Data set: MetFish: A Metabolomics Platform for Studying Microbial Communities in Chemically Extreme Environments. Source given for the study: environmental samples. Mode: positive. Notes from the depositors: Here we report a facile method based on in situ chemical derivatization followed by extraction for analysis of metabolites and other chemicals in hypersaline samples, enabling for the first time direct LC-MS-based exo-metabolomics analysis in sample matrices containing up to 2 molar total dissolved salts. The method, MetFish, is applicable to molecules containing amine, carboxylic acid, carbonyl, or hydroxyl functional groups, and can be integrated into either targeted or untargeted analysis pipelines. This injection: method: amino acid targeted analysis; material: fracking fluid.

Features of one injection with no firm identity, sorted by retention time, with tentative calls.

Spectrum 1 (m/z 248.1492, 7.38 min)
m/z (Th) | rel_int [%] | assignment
56.9657 | 10 | 
57.0708 | 12 | C4H9+
59.0500 | 37 | C3H7O+
81.0706 | 13 | C6H9+
85.0656 | 11 | C5H9O+
90.9484 | 10 | 
93.0706 | 15 | C7H9+
95.0863 | 28 | C7H11+
97.0655 | 53 | C6H9O+
99.0448 | 21 | C5H7O2+
101.0603 | 12 | C5H9O2+
107.0862 | 19 | C8H11+
109.0655 | 15 | C7H9O+
109.1017 | 18 | C8H13+
111.0811 | 27 | C7H11O+
113.0603 | 25 | C6H9O2+
115.0759 | 31 | C6H11O2+
121.1019 | 15 | C9H13+
123.0810 | 20 | C8H11O+
123.1176 | 14 | C9H15+
131.0708 | 32 | C6H11O3+
133.0176 | 19 | 
133.1015 | 12 | C10H13+
150.0679 | 30 | C9H10O2+•
151.1123 | 10 | C10H15O+ (loss of CH7NO4)
153.0914 | 32 | C9H13O2+ (loss of C2H9NO3)
155.1071 | 13 | C9H15O2+ (loss of C2H7NO3)
160.1251 | 10 | 
161.0965 | 100 | 
169.0868 | 13 | C9H13O3+ (loss of C2H9NO2)
171.1022 | 10 | 
177.0915 | 11 | C11H13O2+ (loss of H9NO3)
191.0592 | 24 | 
195.1022 | 14 | C11H15O3+ (loss of 2 H2O + NH3)
206.0110 | 10 | 
227.1046 | 21 | 
Assignment: Ion C11H22NO5+, likely [M+NH4]+ of C11H18O5; structure open. Confidence 0.85.

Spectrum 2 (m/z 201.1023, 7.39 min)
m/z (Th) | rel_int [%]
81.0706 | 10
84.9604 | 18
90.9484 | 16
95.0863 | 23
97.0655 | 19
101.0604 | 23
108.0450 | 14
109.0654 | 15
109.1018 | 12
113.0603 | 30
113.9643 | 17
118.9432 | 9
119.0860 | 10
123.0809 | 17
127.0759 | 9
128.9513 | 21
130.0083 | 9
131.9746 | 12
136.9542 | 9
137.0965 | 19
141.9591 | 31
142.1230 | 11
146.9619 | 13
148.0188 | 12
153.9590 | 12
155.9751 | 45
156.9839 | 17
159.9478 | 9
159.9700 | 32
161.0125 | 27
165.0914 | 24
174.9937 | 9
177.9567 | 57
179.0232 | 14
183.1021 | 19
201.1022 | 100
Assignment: Ion formula C12H13N2O+; adduct and structure open. Some main peaks are unassigned, so the spectrum may be mixed.

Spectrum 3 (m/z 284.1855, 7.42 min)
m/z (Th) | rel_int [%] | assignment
57.0708 | 16 | C4H9+
59.0500 | 34 | C3H7O+
69.0707 | 10 | C5H9+
71.0863 | 13 | C5H11+
73.0292 | 12 | C3H5O2+
81.0706 | 35 | C6H9+
83.0863 | 9 | C6H11+
87.0447 | 12 | C4H7O2+
89.0604 | 84 | 
95.0862 | 18 | C7H11+
97.0655 | 24 | C6H9O+
99.0447 | 16 | C5H7O2+
103.0758 | 13 | C5H11O2+
109.0655 | 9 | C7H9O+
109.1017 | 9 | C8H13+
111.0810 | 10 | C7H11O+
113.0600 | 11 | C6H9O2+
115.0394 | 19 | C5H7O3+
115.0759 | 22 | C6H11O2+
121.1016 | 10 | C9H13+
123.0810 | 16 | C8H11O+
123.1173 | 61 | C9H15+
133.0863 | 45 | 
139.0757 | 11 | C8H11O2+
143.0949 | 9 | 
145.0499 | 13 | C6H9O4+
194.9408 | 9 | 
202.1078 | 100 | C9H16NO4+ (loss of C6H10)
203.1101 | 10 | 
239.1495 | 9 | 
240.2323 | 16 | 
243.1470 | 95 | 
252.0567 | 25 | 
256.1546 | 10 | C13H22NO4+ (loss of C2H4)
267.0804 | 35 | 
284.1861 | 88 | C15H26NO4+ (precursor)
Assignment: Tentative composition C15H26NO4+. Confidence 0.81.

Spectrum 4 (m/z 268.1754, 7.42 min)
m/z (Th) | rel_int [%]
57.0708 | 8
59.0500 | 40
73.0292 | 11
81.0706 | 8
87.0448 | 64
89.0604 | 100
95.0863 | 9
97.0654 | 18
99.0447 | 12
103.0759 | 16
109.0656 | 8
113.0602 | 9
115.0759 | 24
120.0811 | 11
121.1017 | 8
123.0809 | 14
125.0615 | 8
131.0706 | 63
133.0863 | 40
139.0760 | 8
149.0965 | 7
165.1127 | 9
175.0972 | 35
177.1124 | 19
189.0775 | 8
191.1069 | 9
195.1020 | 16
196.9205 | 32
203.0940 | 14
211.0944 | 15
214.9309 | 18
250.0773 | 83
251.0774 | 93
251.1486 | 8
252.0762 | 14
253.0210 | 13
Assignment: Mass differences fit C3H9NO2 to 177.1124. Low-mass fragments fit 133.0863 C6H13O3+, 121.1017 C9H13+, 109.0656 C7H9O+, 103.0759 C5H11O2+, 97.0654 C6H9O+, 95.0863 C7H11+, 89.0604 C4H9O2+, 81.0706 C6H9+, 59.0500 C3H7O+, 57.0708 C4H9+.

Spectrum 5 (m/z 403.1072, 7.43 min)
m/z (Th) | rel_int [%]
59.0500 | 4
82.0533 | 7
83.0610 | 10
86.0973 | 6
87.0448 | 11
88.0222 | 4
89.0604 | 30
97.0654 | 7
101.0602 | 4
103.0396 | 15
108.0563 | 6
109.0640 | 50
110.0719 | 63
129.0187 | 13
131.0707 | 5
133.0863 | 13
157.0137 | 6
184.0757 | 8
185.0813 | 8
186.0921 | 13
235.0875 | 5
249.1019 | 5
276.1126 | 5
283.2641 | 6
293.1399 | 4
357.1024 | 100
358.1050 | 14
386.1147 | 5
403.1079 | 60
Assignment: Mass differences fit CH2O2 to 357.1024. Candidate ion formulas, none certain: C18H19N4O5S+ (92% of fragment height). The first would be C18H18N4O5S as [M+H]+. Assuming C18H19N4O5S+: fragments: 357.1024 C17H17N4O3S+, 293.1399 C17H17N4O+, 186.0921 C12H12NO+, 185.0813 C9H13O4+, 157.0137 C6H5O5+, 131.0707 C6H11O3+, 129.0187 C5H5O4+, 110.0719 C5H8N3+, 108.0563 C5H6N3+, 103.0396 C4H7O3+, 101.0602 C5H9O2+, 97.0654 C6H9O+, 88.0222 C3H6NS+, 87.0448 C4H7O2+, 86.0973 C5H12N+, 83.0610 C4H7N2+, 59.0500 C3H7O+.

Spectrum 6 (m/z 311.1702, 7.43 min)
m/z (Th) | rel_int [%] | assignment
57.0708 | 10 | C4H9+
59.0500 | 23 | C3H7O+
69.0456 | 6 | 
69.0706 | 7 | C5H9+
71.0863 | 7 | C5H11+
73.0292 | 66 | C3H5O2+
81.0706 | 6 | C6H9+
83.0863 | 8 | C6H11+
87.0448 | 12 | C4H7O2+
88.0223 | 14 | 
89.0604 | 100 | C4H9O2+
93.0706 | 6 | C7H9+
95.0863 | 9 | C7H11+
97.0655 | 15 | C6H9O+
99.0449 | 8 | C5H7O2+
101.0605 | 10 | C5H9O2+
103.0396 | 8 | C4H7O3+
103.0757 | 5 | C5H11O2+
107.0861 | 5 | C8H11+
109.0656 | 6 | C7H9O+
109.1016 | 7 | C8H13+
111.0808 | 5 | C7H11O+
113.0600 | 5 | C6H9O2+
115.0760 | 8 | C6H11O2+
117.0549 | 5 | C5H9O3+
121.1015 | 6 | C9H13+
123.0809 | 9 | C8H11O+
125.0601 | 5 | C7H9O2+
133.0863 | 31 | C6H13O3+
135.0444 | 13 | C8H7O2+
139.0756 | 6 | C8H11O2+
143.0345 | 9 | C6H7O4+
161.0967 | 12 | C11H13O+
165.0888 | 7 | 
253.1054 | 9 | 
293.1802 | 9 | 
Assignment: Tentative composition C13H27O8+. Confidence 0.81.
Ranked candidates for C13H26O8 [M+H]+: 13% O=C(O)CCOCCOCCOCCOCCOCCO; 5% COC(=O)COCCOCCOCCOCCOCCO; 82% something else

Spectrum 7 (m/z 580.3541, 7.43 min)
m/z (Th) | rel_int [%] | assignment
59.0500 | 6 | C3H7O+
70.0659 | 6 | 
72.0815 | 6 | 
73.0292 | 5 | C3H5O2+
84.0815 | 6 | 
86.0972 | 9 | 
87.0448 | 100 | C4H7O2+
89.0604 | 39 | C4H9O2+
113.0602 | 19 | C6H9O2+
129.1027 | 4 | 
131.0706 | 9 | C6H11O3+
133.0863 | 17 | C6H13O3+
Assignment: Tentative composition C24H54NO14+. Likely class: Organooxygen compounds. Confidence 0.66.
Ranked candidates for C24H50O14 [M+NH4]+: 20% OCCOCCOCCOCCOCCOCCOCCOCCOCCOCCOCCOCCOO; 4% OCCOCCOCCOCCOCCOCCOOCCOCCOCCOCCOCCOCCO; 76% something else

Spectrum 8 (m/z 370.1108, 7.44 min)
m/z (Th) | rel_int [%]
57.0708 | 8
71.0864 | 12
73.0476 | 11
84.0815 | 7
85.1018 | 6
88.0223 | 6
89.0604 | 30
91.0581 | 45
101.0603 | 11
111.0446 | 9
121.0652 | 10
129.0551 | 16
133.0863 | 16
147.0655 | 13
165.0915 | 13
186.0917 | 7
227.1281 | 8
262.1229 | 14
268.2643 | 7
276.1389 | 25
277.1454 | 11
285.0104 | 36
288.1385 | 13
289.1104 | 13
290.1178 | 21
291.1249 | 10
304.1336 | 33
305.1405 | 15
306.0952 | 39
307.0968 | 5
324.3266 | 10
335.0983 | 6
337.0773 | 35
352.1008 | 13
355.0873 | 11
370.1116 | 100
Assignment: Mass differences fit H2O to 352.1008, CH2O2 + H2O to 306.0952. Candidate ion formulas, none certain: C20H20NO4S+ (87% of fragment height). The first would be C20H19NO4S as [M+H]+. Assuming C20H20NO4S+: fragment formulas: 352.1008 C20H18NO3S+, 306.0952 C19H16NOS+, 304.1336 C20H18NO2+, 288.1385 C20H18NO+, 276.1389 C19H18NO+, 262.1229 C18H16NO+, 186.0917 C12H12NO+, 165.0915 C10H13O2+, 147.0655 C6H11O4+, 129.0551 C6H9O3+, 121.0652 C8H9O+, 111.0446 C6H7O2+, 101.0603 C5H9O2+, 91.0581 C4H11S+, 88.0223 C3H6NS+, 85.1018 C6H13+, 84.0815 C5H10N+, 71.0864 C5H11+, 57.0708 C4H9+.
